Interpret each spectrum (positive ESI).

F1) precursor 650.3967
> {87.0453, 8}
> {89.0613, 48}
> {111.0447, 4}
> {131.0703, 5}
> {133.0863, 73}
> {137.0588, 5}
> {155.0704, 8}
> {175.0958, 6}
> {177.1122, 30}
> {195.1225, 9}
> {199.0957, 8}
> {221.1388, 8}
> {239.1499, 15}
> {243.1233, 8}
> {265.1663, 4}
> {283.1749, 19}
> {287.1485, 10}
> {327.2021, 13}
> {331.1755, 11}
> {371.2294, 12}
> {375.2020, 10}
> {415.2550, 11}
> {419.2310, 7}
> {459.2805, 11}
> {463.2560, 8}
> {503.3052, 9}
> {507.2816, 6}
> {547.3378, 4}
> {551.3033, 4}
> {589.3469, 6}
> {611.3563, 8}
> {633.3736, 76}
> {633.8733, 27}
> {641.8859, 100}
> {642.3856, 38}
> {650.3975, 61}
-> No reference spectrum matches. No confident formula. Mass differences fit NH3 to 633.3736. Small ions: 89.0613 C4H9O2+, 87.0453 C4H7O2+. Commonly read as 89.0613 (polyethylene glycol unit), though other structures fit. It comes off at 181 s.

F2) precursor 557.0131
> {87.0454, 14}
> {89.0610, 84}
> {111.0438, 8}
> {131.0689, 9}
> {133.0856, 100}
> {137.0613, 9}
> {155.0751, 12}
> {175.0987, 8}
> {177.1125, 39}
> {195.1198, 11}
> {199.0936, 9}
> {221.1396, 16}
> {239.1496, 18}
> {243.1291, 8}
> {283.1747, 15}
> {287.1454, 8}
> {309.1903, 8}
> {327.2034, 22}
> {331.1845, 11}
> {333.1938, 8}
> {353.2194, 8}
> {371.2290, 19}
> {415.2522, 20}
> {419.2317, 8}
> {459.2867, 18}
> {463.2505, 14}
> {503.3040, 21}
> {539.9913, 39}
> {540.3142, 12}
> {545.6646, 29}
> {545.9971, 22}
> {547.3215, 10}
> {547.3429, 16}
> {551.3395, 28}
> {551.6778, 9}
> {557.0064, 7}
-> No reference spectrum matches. No confident formula. Mass differences fit NH3 to 539.9913. Small ions: 89.0610 C4H9O2+, 87.0454 C4H7O2+. Commonly read as 89.0610 (polyethylene glycol unit), though other structures fit. It comes off at 182 s.

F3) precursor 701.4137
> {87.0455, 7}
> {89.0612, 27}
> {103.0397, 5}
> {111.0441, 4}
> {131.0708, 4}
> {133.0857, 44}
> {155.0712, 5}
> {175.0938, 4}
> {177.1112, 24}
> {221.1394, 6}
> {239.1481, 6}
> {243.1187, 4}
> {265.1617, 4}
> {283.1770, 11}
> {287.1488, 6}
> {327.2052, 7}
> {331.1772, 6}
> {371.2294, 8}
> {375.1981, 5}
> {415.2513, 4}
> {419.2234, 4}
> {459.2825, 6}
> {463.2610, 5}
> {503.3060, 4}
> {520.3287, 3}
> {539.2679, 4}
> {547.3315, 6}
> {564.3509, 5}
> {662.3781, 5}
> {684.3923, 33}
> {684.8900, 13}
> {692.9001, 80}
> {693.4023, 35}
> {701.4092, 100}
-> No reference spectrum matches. No confident formula. Mass differences fit NH3 to 684.3923. Small ions: 103.0397 C4H7O3+, 89.0612 C4H9O2+, 87.0455 C4H7O2+. Commonly read as 89.0612 (polyethylene glycol unit), though other structures fit. It comes off at 188 s.

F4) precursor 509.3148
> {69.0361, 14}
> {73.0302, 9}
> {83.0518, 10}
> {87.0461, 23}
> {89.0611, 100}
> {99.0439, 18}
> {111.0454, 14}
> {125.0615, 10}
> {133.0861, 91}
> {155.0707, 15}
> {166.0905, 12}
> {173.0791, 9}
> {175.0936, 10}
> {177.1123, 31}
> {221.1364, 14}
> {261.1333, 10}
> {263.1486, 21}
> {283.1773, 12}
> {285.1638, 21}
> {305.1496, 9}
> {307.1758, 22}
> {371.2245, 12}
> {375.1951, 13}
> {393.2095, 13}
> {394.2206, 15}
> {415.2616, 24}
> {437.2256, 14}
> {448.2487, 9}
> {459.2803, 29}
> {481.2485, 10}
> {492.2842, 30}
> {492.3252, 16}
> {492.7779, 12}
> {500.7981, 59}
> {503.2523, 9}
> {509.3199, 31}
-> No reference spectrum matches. No confident formula. Small ions: 125.0615 C7H9O2+, 111.0454 C6H7O2+, 89.0611 C4H9O2+. Commonly read as 89.0611 (polyethylene glycol unit), though other structures fit. It comes off at 179 s.

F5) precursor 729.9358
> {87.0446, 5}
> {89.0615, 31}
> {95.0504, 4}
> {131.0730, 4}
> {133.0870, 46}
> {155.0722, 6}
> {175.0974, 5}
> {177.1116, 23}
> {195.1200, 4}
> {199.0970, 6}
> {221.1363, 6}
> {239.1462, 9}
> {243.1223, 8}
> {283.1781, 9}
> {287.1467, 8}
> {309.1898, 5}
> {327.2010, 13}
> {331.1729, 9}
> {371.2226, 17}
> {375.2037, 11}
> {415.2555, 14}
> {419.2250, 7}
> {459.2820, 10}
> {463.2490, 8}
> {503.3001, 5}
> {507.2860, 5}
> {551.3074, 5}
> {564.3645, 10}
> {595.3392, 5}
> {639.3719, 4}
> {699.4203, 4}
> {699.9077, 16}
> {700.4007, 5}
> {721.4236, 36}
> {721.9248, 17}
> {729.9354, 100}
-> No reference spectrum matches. No confident formula. Small ions: 95.0504 C6H7O+, 89.0615 C4H9O2+, 87.0446 C4H7O2+. Commonly read as 89.0615 (polyethylene glycol unit), though other structures fit. It comes off at 184 s.

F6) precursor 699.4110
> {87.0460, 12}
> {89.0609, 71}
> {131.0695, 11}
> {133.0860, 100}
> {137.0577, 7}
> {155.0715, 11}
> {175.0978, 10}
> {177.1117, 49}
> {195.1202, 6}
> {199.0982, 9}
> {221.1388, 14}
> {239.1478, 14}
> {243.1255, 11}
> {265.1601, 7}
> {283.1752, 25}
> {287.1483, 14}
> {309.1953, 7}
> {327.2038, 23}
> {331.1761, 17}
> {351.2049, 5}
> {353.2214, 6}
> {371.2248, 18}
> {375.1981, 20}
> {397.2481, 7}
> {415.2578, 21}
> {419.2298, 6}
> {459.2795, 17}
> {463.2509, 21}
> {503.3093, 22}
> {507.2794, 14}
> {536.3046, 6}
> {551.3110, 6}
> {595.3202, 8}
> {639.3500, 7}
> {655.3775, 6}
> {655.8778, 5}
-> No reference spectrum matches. Tentative formulas, best first: C40H59O10+ (91% of fragment height). Small ions: 89.0609 C4H9O2+. Commonly read as 89.0609 (polyethylene glycol unit), though other structures fit. It comes off at 188 s.

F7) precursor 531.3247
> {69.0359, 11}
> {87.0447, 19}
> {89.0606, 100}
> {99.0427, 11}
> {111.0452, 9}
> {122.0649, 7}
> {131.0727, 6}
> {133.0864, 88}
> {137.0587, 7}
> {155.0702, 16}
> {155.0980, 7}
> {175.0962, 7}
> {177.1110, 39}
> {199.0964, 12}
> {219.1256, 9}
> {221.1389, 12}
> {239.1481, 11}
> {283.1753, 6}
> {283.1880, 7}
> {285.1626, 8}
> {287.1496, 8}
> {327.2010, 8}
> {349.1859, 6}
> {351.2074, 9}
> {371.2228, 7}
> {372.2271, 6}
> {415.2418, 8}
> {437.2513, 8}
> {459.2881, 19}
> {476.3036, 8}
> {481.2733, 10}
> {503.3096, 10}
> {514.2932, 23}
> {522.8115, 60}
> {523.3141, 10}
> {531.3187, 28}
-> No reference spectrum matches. No confident formula. Small ions: 89.0606 C4H9O2+, 87.0447 C4H7O2+. Commonly read as 89.0606 (polyethylene glycol unit), though other structures fit. It comes off at 181 s.

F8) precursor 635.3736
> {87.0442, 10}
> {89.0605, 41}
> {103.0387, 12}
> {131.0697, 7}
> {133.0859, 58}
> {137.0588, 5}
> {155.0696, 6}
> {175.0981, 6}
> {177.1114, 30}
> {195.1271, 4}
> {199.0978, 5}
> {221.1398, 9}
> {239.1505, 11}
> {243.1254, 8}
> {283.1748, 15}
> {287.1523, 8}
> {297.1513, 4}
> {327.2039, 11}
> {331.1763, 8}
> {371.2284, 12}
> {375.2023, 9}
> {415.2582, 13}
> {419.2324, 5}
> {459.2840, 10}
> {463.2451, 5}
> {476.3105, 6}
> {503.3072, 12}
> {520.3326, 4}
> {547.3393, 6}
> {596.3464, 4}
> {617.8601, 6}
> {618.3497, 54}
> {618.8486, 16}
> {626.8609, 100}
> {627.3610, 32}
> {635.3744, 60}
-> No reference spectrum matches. No confident formula. Mass differences fit NH3 to 618.3497. Small ions: 103.0387 C4H7O3+, 89.0605 C4H9O2+, 87.0442 C4H7O2+. Commonly read as 89.0605 (polyethylene glycol unit), though other structures fit. It comes off at 181 s.

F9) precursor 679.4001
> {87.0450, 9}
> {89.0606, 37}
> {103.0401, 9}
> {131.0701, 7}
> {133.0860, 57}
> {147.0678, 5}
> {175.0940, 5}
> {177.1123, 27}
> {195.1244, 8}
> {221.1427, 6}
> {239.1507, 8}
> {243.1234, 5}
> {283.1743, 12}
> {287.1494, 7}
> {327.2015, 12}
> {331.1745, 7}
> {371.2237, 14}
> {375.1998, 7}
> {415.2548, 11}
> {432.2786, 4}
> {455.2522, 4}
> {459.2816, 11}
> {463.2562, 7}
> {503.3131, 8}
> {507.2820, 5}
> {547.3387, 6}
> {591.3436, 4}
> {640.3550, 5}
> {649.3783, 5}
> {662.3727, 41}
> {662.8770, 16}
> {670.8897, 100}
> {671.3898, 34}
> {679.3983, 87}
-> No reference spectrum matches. No confident formula. Small ions: 89.0606 C4H9O2+, 87.0450 C4H7O2+. Commonly read as 89.0606 (polyethylene glycol unit), though other structures fit. It comes off at 186 s.

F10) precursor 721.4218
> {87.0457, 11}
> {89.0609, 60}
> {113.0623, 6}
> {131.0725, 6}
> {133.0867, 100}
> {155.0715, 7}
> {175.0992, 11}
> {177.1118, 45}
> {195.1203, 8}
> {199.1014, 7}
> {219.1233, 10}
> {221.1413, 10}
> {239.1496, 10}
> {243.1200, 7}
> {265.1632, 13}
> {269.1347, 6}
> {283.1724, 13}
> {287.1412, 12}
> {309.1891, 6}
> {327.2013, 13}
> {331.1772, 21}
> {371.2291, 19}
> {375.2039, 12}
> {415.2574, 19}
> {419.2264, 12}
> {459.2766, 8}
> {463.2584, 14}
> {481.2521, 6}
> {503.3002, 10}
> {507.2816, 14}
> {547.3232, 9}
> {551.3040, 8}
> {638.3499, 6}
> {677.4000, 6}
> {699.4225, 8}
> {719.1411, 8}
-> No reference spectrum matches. No confident formula. Small ions: 89.0609 C4H9O2+, 87.0457 C4H7O2+. Commonly read as 89.0609 (polyethylene glycol unit), though other structures fit. It comes off at 187 s.

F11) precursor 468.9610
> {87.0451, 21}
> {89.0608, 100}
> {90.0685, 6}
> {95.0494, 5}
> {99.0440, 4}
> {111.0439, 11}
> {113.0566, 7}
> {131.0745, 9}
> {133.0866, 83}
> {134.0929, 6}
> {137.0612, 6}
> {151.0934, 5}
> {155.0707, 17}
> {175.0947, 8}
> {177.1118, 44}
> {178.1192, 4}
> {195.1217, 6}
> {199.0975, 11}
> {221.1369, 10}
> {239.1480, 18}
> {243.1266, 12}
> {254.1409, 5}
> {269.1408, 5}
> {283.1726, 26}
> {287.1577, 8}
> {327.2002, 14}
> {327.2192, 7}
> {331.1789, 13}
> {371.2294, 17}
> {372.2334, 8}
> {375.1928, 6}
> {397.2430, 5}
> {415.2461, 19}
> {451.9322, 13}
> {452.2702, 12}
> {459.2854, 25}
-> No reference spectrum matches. No confident formula. Small ions: 89.0608 C4H9O2+, 87.0451 C4H7O2+. Commonly read as 89.0608 (polyethylene glycol unit), though other structures fit. It comes off at 182 s.

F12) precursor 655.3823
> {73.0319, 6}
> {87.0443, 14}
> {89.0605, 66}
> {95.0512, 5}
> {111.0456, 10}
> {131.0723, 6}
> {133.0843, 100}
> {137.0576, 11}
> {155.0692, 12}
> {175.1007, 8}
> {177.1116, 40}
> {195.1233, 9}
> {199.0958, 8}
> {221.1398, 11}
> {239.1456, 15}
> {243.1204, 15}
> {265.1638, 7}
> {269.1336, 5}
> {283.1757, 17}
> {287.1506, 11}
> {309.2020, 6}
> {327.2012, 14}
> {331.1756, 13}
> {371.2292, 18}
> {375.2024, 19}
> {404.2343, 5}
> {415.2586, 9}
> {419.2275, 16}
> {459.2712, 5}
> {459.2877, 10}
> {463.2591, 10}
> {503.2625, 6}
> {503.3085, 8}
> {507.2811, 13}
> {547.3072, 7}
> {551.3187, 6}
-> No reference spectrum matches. No confident formula. Small ions: 111.0456 C6H7O2+, 89.0605 C4H9O2+, 87.0443 C4H7O2+. Commonly read as 89.0605 (polyethylene glycol unit), though other structures fit. It comes off at 180 s.

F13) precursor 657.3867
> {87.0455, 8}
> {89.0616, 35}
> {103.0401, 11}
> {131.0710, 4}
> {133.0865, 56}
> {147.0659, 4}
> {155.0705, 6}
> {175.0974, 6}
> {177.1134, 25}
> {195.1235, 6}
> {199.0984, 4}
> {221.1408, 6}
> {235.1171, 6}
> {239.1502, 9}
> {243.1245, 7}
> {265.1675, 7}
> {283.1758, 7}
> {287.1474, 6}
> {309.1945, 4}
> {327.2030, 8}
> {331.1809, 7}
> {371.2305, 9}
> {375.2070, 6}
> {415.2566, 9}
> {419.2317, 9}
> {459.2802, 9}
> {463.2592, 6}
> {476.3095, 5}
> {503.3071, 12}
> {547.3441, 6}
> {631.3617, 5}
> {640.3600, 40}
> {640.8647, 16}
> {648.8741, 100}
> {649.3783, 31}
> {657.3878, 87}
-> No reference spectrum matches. No confident formula. Mass differences fit NH3 to 640.3600. Small ions: 87.0455 C4H7O2+. It comes off at 183 s.

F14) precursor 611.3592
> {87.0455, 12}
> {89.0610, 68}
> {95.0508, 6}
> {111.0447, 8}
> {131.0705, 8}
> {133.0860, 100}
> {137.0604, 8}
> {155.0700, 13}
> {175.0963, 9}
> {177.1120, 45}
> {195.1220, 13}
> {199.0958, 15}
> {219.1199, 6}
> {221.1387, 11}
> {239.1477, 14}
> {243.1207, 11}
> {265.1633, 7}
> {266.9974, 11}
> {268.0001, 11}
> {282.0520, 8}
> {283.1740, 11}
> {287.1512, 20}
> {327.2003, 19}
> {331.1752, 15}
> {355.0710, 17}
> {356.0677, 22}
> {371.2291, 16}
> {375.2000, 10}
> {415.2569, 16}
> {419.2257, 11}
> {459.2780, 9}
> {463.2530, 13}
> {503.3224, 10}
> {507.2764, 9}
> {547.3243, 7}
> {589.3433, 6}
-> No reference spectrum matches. No confident formula. Small ions: 95.0508 C6H7O+, 89.0610 C4H9O2+, 87.0455 C4H7O2+. Commonly read as 89.0610 (polyethylene glycol unit), though other structures fit. It comes off at 179 s.

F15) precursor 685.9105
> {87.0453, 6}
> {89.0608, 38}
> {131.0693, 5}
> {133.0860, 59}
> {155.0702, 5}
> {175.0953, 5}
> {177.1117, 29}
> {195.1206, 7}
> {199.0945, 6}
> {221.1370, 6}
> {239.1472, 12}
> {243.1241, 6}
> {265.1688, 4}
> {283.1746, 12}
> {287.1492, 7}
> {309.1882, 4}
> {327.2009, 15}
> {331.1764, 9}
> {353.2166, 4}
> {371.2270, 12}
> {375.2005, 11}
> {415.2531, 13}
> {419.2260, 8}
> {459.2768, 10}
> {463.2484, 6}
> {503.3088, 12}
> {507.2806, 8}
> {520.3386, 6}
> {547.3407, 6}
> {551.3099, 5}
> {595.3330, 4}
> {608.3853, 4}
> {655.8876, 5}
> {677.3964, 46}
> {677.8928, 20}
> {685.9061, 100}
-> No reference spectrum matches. No confident formula. Small ions: 89.0608 C4H9O2+, 87.0453 C4H7O2+. Commonly read as 89.0608 (polyethylene glycol unit), though other structures fit. It comes off at 186 s.

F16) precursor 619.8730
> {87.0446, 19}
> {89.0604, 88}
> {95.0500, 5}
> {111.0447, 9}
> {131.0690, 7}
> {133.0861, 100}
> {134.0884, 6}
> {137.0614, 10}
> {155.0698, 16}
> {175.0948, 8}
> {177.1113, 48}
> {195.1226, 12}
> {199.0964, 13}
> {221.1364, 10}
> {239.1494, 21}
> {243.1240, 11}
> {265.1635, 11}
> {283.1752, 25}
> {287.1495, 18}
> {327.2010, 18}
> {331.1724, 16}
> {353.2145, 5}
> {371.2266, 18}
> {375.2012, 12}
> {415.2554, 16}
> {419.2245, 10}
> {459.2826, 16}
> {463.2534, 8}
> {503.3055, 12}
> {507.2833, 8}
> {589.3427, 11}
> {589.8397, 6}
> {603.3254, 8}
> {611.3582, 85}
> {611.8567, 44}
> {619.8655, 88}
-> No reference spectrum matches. No confident formula. Small ions: 89.0604 C4H9O2+, 87.0446 C4H7O2+. Commonly read as 89.0604 (polyethylene glycol unit), though other structures fit. It comes off at 179 s.

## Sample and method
Sample origin: Homo sapiens
Acquired on: Q-Tof Premier
Study design: Serum metabolomics of human samples analysed by LC-MS on a Q-Tof Premier.
Method: Q-Tof Premier
Material: serum
Study: serum metabolomics
Tags: serum, metabolomics
Accession: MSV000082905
